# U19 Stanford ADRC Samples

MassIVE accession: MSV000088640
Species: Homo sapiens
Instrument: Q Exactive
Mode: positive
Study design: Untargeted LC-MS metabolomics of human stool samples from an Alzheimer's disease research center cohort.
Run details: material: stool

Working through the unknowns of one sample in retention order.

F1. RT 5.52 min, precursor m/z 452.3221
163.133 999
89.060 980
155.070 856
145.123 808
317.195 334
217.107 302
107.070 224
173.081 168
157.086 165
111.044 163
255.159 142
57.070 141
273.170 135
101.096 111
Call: [M+NH4]+ of C22H42O8; best candidate, uncertain: Bis[2-(2-butoxyethoxy)ethyl] hexandioate, CCCCOCCOCCOC(=O)CCCCC(=O)OCCOCCOCCCC. Estimated probability 0.70.
Chance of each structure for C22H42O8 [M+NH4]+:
- Bis[2-(2-butoxyethoxy)ethyl] hexandioate, CCCCOCCOCCOC(=O)CCCCC(=O)OCCOCCOCCCC: 0.70
- bis[2-(2-butoxyethoxy)ethyl] 2-propylpropanedioate, CCCCOCCOCCOC(=O)C(CCC)C(=O)OCCOCCOCCCC: 0.03
- something else: 0.27
Peak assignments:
- 57.070 = C4H9+
- 89.060 = C4H9O2+
- 101.096 = C6H13O+
- 107.070 = C4H11O3+
- 111.044 = C6H7O2+
- 145.123 = C8H17O2+
- 155.070 = C8H11O3+
- 157.086 = C8H13O3+
- 163.133 = C8H19O3+
- 173.081 = C8H13O4+
- 217.107 = C10H17O5+

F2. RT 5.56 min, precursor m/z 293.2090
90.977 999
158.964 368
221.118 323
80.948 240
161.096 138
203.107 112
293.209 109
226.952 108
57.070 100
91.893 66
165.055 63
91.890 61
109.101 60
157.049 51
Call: Composition C16H30NaO3+; not identified further. Another ion of the same compound would help confirm this. Some main peaks are unassigned, so the spectrum may be mixed.

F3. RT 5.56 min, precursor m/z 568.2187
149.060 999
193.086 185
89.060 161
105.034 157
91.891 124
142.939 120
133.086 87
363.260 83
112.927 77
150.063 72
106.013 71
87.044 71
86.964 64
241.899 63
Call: C30H34NO10+; most likely C30H30O10 as [M+NH4]+. No structure assigned. A better scan would help confirm this. Estimated probability 0.84.
Chance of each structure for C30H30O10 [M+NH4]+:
- O=C(OCCOCCOC(=O)c1ccccc1C(=O)OCCOCCOC(=O)c1ccccc1)c1ccccc1 (in silico): 0.15
- something else: 0.85
Peak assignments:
- 87.044 = C4H7O2+
- 89.060 = C4H9O2+
- 105.034 = C7H5O+
- 133.086 = C6H13O3+
- 149.060 = C9H9O2+
- 193.086 = C11H13O3+

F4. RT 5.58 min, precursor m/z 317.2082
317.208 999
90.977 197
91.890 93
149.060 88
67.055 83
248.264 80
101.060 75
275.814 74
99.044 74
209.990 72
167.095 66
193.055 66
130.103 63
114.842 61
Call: Composition C18H30NaO3+; not identified further. Another ion of the same compound would help confirm this.

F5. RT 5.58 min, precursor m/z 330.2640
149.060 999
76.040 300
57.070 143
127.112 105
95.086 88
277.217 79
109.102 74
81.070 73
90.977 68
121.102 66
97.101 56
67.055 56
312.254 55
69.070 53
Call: C18H36NO4+; most likely C18H35NO4 as [M+H]+. No structure assigned. Estimated probability 0.96.
Chance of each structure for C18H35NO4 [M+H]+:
- 3-hydroxyhexadecanoyl glycine, CCCCCCCCCCCCCC(O)CC(=O)NCC(=O)O: 0.28
- something else: 0.72
Peak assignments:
- 57.070 = C4H9+
- 67.055 = C5H7+
- 69.070 = C5H9+
- 76.040 = C2H6NO2+
- 81.070 = C6H9+
- 95.086 = C7H11+
- 97.101 = C7H13+
- 109.102 = C8H13+
- 121.102 = C9H13+
- 127.112 = C8H15O+
- 149.060 = C9H9O2+
- 277.217 = C18H29O2+ (2 H2O + NH3 lost)
- 312.254 = C18H34NO3+ (H2O lost)

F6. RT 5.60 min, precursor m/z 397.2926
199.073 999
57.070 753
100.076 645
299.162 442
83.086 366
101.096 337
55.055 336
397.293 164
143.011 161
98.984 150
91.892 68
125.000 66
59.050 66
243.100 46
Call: Fragments with one fitting formula: 101.096 C6H13O+, 100.076 C5H10NO+, 83.086 C6H11+, 59.050 C3H7O+, 57.070 C4H9+, 55.055 C4H7+.

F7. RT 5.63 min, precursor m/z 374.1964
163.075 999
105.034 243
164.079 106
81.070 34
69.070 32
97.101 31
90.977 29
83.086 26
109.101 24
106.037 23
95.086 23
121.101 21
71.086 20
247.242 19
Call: C21H28NO5+; most likely C21H24O5 as [M+NH4]+. No structure assigned. Estimated probability 0.87.
Chance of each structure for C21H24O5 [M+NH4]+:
- CC(COC(C)C(C)OC(=O)c1ccccc1)OC(=O)c1ccccc1 (in silico): 0.16
- something else: 0.84
Peak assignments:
- 105.034 = C7H5O+
- 163.075 = C10H11O2+

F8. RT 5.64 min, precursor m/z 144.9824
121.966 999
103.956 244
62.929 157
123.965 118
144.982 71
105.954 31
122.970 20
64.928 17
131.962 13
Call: Likely inorganic or metal-containing ion. Estimated probability 0.80.

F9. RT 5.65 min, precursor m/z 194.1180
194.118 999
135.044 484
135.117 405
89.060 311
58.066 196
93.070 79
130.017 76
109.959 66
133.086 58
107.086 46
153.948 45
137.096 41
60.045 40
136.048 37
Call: Ion formula probably C11H16NO2+. Estimated probability 0.80.
Chance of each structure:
- (3-carboxyphenyl)methyl-trimethylazanium, C[N+](C)(C)Cc1cccc(C(=O)O)c1 as [M]+: 0.30
- (4-carboxyphenyl)methyl-trimethylazanium, C[N+](C)(C)Cc1ccc(C(=O)O)cc1 as [M]+: 0.17
- 1,3-Benzodioxolylbutanamine, CCC(N)Cc1ccc2c(c1)OCO2 as [M+H]+: 0.07
- something else: 0.46
Peak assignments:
- 58.066 = C3H8N+
- 60.045 = C2H6NO+
- 93.070 = C7H9+
- 107.086 = C8H11+ (C3H5NO2 lost)
- 135.044 = C8H7O2+ (C3H9N lost)
- 135.117 = C10H15+ (CHNO2 lost)
- 137.096 = C9H13O+ (C2H3NO lost)
- 194.118 = C11H16NO2+ (precursor)

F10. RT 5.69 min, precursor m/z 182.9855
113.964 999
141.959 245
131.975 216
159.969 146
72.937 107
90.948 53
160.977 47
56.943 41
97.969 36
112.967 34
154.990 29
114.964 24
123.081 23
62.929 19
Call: Likely inorganic or metal-containing ion. Estimated probability 0.80.

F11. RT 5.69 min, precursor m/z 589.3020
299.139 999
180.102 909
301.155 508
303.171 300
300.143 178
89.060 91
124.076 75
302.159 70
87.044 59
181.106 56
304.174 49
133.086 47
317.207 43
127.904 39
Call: Tentatively C=CC1=C(C)C(Cc2[nH]c(Cc3[nH]c(C=C4NC(=O)C(C)=C4CC)c(C)c3CCC(=O)O)c(CCC(=O)O)c2C)NC1=O or a related isomer (C33H40N4O6, [M+H]+). Estimated probability 0.51.
Peak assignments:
- 87.044 = C4H7O2+
- 124.076 = C7H10NO+
- 180.102 = C10H14NO2+
- 299.139 = C17H19N2O3+
- 301.155 = C17H21N2O3+
- 303.171 = C17H23N2O3+
- 317.207 = C15H29N2O5+

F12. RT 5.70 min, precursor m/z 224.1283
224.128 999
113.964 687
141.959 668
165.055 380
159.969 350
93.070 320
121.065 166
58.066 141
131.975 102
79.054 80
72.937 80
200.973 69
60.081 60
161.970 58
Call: Composition C12H18NO3+; not identified further. A better scan would help confirm this.

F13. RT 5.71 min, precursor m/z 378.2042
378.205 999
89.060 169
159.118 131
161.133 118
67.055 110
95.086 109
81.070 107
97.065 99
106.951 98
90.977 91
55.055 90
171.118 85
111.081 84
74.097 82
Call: Ion formula probably C22H29NNaO3+. Another ion of the same compound would help confirm this. Estimated probability 0.78.
Peak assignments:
- 55.055 = C4H7+
- 67.055 = C5H7+
- 74.097 = C4H12N+
- 81.070 = C6H9+
- 95.086 = C7H11+
- 97.065 = C6H9O+
- 111.081 = C7H11O+
- 159.118 = C12H15+
- 161.133 = C12H17+
- 171.118 = C13H15+
- 378.205 = C22H29NNaO3+ (precursor)

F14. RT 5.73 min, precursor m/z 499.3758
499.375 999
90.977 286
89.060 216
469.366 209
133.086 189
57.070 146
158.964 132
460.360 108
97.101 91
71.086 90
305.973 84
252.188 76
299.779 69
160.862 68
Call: Mass differences fit CH2O to 469.366. Fragments with one fitting formula: 133.086 C6H13O3+, 97.101 C7H13+, 89.060 C4H9O2+, 71.086 C5H11+, 57.070 C4H9+. Possible markers: 133.086 (polyethylene glycol unit), 89.060 (polyethylene glycol unit).

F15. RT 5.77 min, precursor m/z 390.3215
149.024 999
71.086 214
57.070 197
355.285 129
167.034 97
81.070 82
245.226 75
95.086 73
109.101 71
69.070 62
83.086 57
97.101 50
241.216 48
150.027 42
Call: C21H44NO5+; most likely C21H40O5 as [M+NH4]+. No structure assigned.

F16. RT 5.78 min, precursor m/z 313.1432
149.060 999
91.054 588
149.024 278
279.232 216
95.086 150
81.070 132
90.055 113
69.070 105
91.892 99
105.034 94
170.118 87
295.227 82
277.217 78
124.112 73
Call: C19H21O4+; most likely C19H20O4 as [M+H]+. No structure assigned. Estimated probability 0.77.
Peak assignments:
- 69.070 = C5H9+
- 81.070 = C6H9+
- 91.054 = C7H7+
- 95.086 = C7H11+
- 105.034 = C7H5O+
- 149.024 = C8H5O3+
- 149.060 = C9H9O2+

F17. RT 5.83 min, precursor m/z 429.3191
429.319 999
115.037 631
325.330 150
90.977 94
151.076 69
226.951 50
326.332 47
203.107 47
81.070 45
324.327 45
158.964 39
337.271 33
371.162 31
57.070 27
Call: Ion formula probably C22H46NaO6+. Estimated probability 0.69.
Peak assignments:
- 57.070 = C4H9+
- 81.070 = C6H9+
- 115.037 = C3H8NaO3+
- 151.076 = C9H11O2+
- 337.271 = C19H38NaO3+ (C3H8O3 lost)
- 429.319 = C22H46NaO6+ (precursor)

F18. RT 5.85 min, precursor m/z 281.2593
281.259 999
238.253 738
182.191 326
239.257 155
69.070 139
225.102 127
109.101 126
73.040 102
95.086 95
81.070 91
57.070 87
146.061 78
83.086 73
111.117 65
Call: C17H33N2O+; most likely C17H32N2O as [M+H]+. No structure assigned. Estimated probability 0.77.
Peak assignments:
- 57.070 = C4H9+
- 69.070 = C5H9+
- 73.040 = C2H5N2O+
- 81.070 = C6H9+
- 83.086 = C6H11+
- 95.086 = C7H11+
- 109.101 = C8H13+
- 111.117 = C8H15+
- 182.191 = C12H24N+ (C5H9NO lost)
- 238.253 = C16H32N+ (HNCO lost)
- 281.259 = C17H33N2O+ (precursor)

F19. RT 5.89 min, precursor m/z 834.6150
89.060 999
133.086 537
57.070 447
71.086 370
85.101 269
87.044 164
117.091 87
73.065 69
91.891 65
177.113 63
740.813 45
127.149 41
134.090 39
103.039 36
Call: C41H88NO15+; most likely C41H84O15 as [M+NH4]+. No structure assigned. Estimated probability 0.82.
Chance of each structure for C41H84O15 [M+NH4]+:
- CCCCCCCCCCCCCOCCOCCOCCOCCOCCOCCOCCOCCOCCOCCOCCOCCOCCOCCO: 0.28
- CC(C)CCCCCCCCCCOCCOCCOCCOCCOCCOCCOCCOCCOCCOCCOCCOCCOCCOCCO: 0.06
- something else: 0.66
Peak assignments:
- 57.070 = C4H9+
- 71.086 = C5H11+
- 73.065 = C4H9O+
- 85.101 = C6H13+
- 87.044 = C4H7O2+
- 89.060 = C4H9O2+
- 117.091 = C6H13O2+
- 127.149 = C9H19+
- 133.086 = C6H13O3+
- 177.113 = C8H17O4+

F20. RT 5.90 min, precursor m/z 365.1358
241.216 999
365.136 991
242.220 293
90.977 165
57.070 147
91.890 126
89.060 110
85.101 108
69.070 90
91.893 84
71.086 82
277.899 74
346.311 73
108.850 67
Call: Ion formula probably C20H22NaO5+. Another ion of the same compound would help confirm this. Some main peaks are unassigned, so the spectrum may be mixed.

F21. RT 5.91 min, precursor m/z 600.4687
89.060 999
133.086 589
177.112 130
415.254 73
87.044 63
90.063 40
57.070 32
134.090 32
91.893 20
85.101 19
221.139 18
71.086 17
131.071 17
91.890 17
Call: [M+NH4]+ of C30H62O10; probably Polidocanol, CCCCCCCCCCCCOCCOCCOCCOCCOCCOCCOCCOCCOCCO or a near isomer. Estimated probability 0.86.
Chance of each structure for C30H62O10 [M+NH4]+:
- Polidocanol, CCCCCCCCCCCCOCCOCCOCCOCCOCCOCCOCCOCCOCCO: 0.86
- something else: 0.14
Peak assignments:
- 87.044 = C4H7O2+
- 89.060 = C4H9O2+
- 133.086 = C6H13O3+
- 177.112 = C8H17O4+
- 415.254 = C18H39O10+

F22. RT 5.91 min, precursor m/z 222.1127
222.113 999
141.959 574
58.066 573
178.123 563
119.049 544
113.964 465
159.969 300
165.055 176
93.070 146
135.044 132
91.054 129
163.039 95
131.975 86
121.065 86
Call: Ion formula probably C12H16NO3+. Estimated probability 0.85.
Peak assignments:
- 58.066 = C3H8N+
- 91.054 = C7H7+
- 93.070 = C7H9+
- 119.049 = C8H7O+
- 121.065 = C8H9O+
- 135.044 = C8H7O2+ (C4H9NO lost)
- 163.039 = C9H7O3+ (C3H9N lost)
- 165.055 = C9H9O3+ (C3H7N lost)
- 178.123 = C11H16NO+ (CO2 lost)
- 222.113 = C12H16NO3+ (precursor)

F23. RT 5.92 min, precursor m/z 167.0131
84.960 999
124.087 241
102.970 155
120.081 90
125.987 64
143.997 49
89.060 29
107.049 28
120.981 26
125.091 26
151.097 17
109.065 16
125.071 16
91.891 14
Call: Likely calcium adduct ion: CaC5H7N2O2+. Estimated probability 0.89.

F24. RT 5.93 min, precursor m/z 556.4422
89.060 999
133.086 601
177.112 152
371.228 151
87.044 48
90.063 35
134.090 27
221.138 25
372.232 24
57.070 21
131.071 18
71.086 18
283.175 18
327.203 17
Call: [M+NH4]+ of C28H58O9; probably Octaethylene glycol monododecyl ether, CCCCCCCCCCCCOCCOCCOCCOCCOCCOCCOCCOCCO or a near isomer. Estimated probability 0.74.
Chance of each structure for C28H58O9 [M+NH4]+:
- Octaethylene glycol monododecyl ether, CCCCCCCCCCCCOCCOCCOCCOCCOCCOCCOCCOCCO: 0.74
- something else: 0.26
Peak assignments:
- 87.044 = C4H7O2+
- 89.060 = C4H9O2+
- 133.086 = C6H13O3+
- 177.112 = C8H17O4+
- 371.228 = C16H35O9+

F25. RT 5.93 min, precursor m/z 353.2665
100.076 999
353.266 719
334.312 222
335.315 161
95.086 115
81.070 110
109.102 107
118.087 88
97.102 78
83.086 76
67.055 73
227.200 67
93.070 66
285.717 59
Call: Fragments with one fitting formula: 118.087 C5H12NO2+, 109.102 C8H13+, 100.076 C5H10NO+, 97.102 C7H13+, 95.086 C7H11+, 93.070 C7H9+, 83.086 C6H11+, 81.070 C6H9+, 67.055 C5H7+.

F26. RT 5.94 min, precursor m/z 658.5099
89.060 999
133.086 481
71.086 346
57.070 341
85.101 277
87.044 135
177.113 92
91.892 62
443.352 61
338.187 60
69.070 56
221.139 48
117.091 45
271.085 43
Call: Tentatively C13-Alcohol-10-ethoxylate, CCCCCCCCCCCCCOCCOCCOCCOCCOCCOCCOCCOCCOCCOCCO or a related isomer (C33H68O11, [M+NH4]+). Likely class: Organooxygen compounds. Estimated probability 0.52.
Chance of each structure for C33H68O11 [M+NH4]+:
- C13-Alcohol-10-ethoxylate, CCCCCCCCCCCCCOCCOCCOCCOCCOCCOCCOCCOCCOCCOCCO: 0.38
- CC(C)CCCCCCCCCCOCCOCCOCCOCCOCCOCCOCCOCCOCCOCCO: 0.04
- something else: 0.58
Peak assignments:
- 57.070 = C4H9+
- 69.070 = C5H9+
- 71.086 = C5H11+
- 85.101 = C6H13+
- 87.044 = C4H7O2+
- 89.060 = C4H9O2+
- 117.091 = C6H13O2+
- 133.086 = C6H13O3+
- 177.113 = C8H17O4+
- 221.139 = C10H21O5+

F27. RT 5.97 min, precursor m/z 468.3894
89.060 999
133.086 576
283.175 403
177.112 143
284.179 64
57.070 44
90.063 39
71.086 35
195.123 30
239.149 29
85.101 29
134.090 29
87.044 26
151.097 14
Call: C24H54NO7+; most likely C24H50O7 as [M+NH4]+. No structure assigned. Estimated probability 0.84.
Chance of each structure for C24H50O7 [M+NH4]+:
- Hexaethylene glycol monododecyl ether, CCCCCCCCCCCCOCCOCCOCCOCCOCCOCCO: 0.38
- CCCCCCCCCCC(C)OCCOCCOCCOCCOCCOCCO (in silico): 0.05
- something else: 0.57
Peak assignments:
- 57.070 = C4H9+
- 283.175 = C12H27O7+

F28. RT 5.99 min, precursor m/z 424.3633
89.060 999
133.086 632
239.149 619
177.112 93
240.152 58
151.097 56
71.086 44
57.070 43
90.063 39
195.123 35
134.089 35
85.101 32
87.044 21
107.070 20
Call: [M+NH4]+ of C22H46O6; probably Laureth-5, CCCCCCCCCCCCOCCOCCOCCOCCOCCO or a near isomer. Estimated probability 0.78.
Chance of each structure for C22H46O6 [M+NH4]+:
- Laureth-5, CCCCCCCCCCCCOCCOCCOCCOCCOCCO: 0.49
- CCCCCCCCCCC(C)OCCOCCOCCOCCOCCO: 0.17
- CCCCCCCCCC(CC)OCCOCCOCCOCCOCCO: 0.09
- CCCCCCCC(CCCC)OCCOCCOCCOCCOCCO: 0.04
- something else: 0.21
Peak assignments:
- 57.070 = C4H9+
- 71.086 = C5H11+
- 151.097 = C6H15O4+
- 239.149 = C10H23O6+

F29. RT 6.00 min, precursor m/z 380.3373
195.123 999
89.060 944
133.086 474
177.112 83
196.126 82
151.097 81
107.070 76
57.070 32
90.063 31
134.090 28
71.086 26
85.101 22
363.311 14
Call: Tentatively 3,6,9,12-Tetraoxatetracosan-1-ol, CCCCCCCCCCCCOCCOCCOCCOCCO or a related isomer (C20H42O5, [M+NH4]+). Estimated probability 0.69.
Chance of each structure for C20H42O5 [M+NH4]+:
- 3,6,9,12-Tetraoxatetracosan-1-ol, CCCCCCCCCCCCOCCOCCOCCOCCO: 0.69
- 2-[2-[2-(2-dodecan-2-yloxyethoxy)ethoxy]ethoxy]ethanol, CCCCCCCCCCC(C)OCCOCCOCCOCCO: 0.09
- 2-[2-[2-(2-dodecan-3-yloxyethoxy)ethoxy]ethoxy]ethanol, CCCCCCCCCC(CC)OCCOCCOCCOCCO: 0.06
- something else: 0.16
Peak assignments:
- 107.070 = C4H11O3+
- 151.097 = C6H15O4+
- 195.123 = C8H19O5+
